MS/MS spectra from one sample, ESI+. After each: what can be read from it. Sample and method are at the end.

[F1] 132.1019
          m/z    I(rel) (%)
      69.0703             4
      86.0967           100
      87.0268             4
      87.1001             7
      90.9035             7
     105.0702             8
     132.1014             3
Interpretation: Tentatively Leucine, CC(C)CC(N)C(=O)O or a related isomer (C6H13NO2, [M+H]+). A better scan would help confirm this. (p = 0.56). RT = 186 s Collision energy 40.
Structure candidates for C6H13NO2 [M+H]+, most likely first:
- 56% Leucine, CC(C)CC(N)C(=O)O
- 8% Isoleucine, CCC(C)C(N)C(=O)O
- 36% not listed
Annotated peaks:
- 69.0703: C5H9+ loss of CH5NO2
- 86.0967: C5H12N+ loss of CH2O2
- 132.1014: C6H14NO2+ (precursor)

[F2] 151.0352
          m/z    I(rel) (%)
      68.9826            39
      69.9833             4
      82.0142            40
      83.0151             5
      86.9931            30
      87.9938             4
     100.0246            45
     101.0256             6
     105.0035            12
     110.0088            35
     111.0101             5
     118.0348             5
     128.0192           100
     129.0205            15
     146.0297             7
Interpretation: Probably not a sample metabolite as such: magnesium adduct ion, MgC5H7N2O2+. (p = 0.79). RT = 186 s Collision energy 40.

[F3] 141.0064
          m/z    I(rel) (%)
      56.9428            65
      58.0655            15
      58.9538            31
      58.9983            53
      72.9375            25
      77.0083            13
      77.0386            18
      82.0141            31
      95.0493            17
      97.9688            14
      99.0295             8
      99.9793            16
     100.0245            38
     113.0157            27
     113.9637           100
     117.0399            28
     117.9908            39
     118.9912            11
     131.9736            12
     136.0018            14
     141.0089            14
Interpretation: Probably not a sample metabolite as such: magnesium adduct ion, MgC4H6N2Cl+. A better scan would help confirm this. (p = 0.72) The spectrum may be mixed. RT = 186 s Collision energy 40.

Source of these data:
Organism or sample type: Homo sapiens
Acquired on: Thermo Orbitrap Exploris 120
Method: positive ion mode, C18
Material: whole blood
Sample: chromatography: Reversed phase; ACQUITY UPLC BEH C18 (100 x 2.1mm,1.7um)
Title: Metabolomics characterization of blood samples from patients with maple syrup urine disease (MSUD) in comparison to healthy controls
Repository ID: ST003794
